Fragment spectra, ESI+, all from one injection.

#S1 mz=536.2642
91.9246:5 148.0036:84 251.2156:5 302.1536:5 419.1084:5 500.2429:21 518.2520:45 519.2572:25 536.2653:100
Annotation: Tentative composition C26H43NNaO7S+. This ion alone may not settle the call. Elutes at 194 s.

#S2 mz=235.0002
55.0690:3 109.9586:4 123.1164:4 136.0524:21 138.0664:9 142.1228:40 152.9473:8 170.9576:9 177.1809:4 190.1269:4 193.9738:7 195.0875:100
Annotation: No confident formula. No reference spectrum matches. Elutes at 200 s.

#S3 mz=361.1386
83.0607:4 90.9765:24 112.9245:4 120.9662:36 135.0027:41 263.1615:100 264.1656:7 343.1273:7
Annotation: Tentative composition C14H27NaO7P+. Much of the strong signal is not assigned to this ion. Elutes at 202 s.

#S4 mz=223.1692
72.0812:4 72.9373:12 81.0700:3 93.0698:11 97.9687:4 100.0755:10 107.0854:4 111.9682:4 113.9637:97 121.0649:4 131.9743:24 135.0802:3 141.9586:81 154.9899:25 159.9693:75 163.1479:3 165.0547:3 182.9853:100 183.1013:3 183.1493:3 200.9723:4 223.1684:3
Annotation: Tentative composition C14H23O2+. This spectrum alone may not be enough to confirm it. Much of the strong signal is not assigned to this ion. Elutes at 203 s.

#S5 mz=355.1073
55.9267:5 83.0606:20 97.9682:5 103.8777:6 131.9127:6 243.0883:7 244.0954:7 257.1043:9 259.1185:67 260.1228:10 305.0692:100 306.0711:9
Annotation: C14H19N4O5S+; most likely C14H18N4O5S as [M+H]+. No structure assigned. Elutes at 209 s.

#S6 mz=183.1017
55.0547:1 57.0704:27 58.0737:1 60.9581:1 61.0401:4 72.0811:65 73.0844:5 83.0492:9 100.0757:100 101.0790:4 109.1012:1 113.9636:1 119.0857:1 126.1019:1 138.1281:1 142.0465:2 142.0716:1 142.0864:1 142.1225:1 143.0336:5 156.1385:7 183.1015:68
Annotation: Tentative composition C10H15O3+. This spectrum alone may not be enough to confirm it. Much of the strong signal is not assigned to this ion. Elutes at 211 s.

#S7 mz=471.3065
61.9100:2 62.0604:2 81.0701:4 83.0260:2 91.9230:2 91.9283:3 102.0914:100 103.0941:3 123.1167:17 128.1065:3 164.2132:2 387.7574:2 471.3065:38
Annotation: Tentative composition C24H43N2O7+. Elutes at 224 s.
Fragment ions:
- 102.0914 C5H12NO+
- 123.1167 C9H15+
- 471.3065 precursor

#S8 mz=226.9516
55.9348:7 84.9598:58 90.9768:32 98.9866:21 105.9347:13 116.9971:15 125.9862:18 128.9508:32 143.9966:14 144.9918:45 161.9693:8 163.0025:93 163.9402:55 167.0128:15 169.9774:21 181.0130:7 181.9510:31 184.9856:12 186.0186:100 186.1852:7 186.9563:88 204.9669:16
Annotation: Reads as inorganic or metal-containing ion. Elutes at 248 s.

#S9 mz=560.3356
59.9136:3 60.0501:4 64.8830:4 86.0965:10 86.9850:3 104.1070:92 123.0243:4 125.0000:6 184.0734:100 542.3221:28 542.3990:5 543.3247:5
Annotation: C28H51NO8P+; most likely C28H50NO8P as [M+H]+. No structure assigned. Class: Glycerophospholipids. Elutes at 269 s.
Fragment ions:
- 86.0965 C5H12N+
- 104.1070 C5H14NO+
- 125.0000 C2H6O4P+
- 184.0734 C5H15NO4P+

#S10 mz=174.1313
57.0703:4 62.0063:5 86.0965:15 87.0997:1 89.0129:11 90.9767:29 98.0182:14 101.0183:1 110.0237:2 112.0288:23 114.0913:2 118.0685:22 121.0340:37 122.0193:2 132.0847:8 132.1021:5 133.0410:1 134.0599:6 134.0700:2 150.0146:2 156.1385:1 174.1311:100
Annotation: Tentative composition C9H20NS+. This spectrum alone may not be enough to confirm it. Elutes at 270 s.

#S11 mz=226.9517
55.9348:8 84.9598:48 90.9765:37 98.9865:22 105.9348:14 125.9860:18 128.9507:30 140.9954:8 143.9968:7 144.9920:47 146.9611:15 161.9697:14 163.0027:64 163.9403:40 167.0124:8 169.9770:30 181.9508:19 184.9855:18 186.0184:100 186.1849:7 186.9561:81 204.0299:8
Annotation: Reads as inorganic or metal-containing ion. Elutes at 275 s.

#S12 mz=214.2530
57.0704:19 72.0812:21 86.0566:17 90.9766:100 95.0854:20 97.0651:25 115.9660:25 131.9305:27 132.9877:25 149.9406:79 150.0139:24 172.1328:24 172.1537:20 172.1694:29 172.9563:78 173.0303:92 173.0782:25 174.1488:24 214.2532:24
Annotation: C14H32N+; most likely C14H31N as [M+H]+. No structure assigned. Much of the strong signal is not assigned to this ion. Elutes at 290 s.

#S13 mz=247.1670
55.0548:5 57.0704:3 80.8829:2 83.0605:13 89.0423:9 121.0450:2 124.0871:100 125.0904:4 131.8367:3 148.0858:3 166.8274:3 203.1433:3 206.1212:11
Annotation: The ion at 124.0871 would be the monomer if this is a proton-bound dimer. By mass alone: 124.0871 C6H10N3+, 83.0605 C4H7N2+. No confident formula. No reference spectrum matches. Elutes at 290 s.

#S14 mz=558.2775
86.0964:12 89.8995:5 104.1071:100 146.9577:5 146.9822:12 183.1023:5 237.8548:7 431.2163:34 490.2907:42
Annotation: By mass alone: 104.1071 C5H14NO+, 86.0964 C5H12N+. Possible markers: 104.1071 (choline). No confident formula. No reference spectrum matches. Elutes at 291 s.

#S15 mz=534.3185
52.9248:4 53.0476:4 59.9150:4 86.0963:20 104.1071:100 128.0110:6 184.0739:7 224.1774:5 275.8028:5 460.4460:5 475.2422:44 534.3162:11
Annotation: A weak lead: LPC 16:0;O, C24H50NO8P, [M+Na]+. Elutes at 294 s.
Fragment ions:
- 86.0963 C5H12N+
- 104.1071 C5H14NO+
- 475.2422 C21H41NaO8P+ (loss of C3H9N)
- 534.3162 precursor

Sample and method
Organism or sample type: Rattus norvegicus
Mass spectrometer: Q Exactive
Preparation in this study: Thermo Q Exactive, C18 reversed-phase UHPLC, positive polarity LC-MS/MS, 5 uL injection.
Material: plasma
Method: C18 RP-UHPLC, Q Exactive, positive mode
Accession: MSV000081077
